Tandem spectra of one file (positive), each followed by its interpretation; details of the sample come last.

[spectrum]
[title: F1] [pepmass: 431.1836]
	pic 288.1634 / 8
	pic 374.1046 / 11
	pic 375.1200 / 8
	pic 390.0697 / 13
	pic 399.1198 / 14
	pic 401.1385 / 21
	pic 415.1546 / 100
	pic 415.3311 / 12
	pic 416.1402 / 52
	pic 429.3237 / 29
Ion formula probably C26H27N2O2S+. A better scan would help confirm this. Eluted at 2082 s.

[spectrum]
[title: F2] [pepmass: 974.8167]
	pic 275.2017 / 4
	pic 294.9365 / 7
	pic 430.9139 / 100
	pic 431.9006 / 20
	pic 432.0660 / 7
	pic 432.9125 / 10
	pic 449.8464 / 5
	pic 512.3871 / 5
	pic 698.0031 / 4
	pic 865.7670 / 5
Ion formula probably C63H108NO6+. Some main peaks are unassigned, so the spectrum may be mixed. Eluted at 2403 s.

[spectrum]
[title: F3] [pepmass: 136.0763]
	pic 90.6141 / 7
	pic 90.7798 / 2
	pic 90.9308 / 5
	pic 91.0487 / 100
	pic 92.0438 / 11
The ion is C8H10NO+. A better scan would help confirm this. Some main peaks are unassigned, so the spectrum may be mixed. Eluted at 2641 s.

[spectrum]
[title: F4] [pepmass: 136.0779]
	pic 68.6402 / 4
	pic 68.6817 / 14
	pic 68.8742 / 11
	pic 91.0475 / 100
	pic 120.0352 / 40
The ion is C8H10NO+. A better scan would help confirm this. Some main peaks are unassigned, so the spectrum may be mixed. Eluted at 2702 s.

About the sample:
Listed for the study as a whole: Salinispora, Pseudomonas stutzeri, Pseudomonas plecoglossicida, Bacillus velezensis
Mass spectrometer: micrOTOF-Q II
Preparation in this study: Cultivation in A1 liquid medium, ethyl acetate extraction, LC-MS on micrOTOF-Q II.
Extract: ethyl acetate
Material: culture extract
Medium: A1 liquid medium
Dataset: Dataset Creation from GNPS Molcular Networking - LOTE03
Tags: Marine, Bacteria
MassIVE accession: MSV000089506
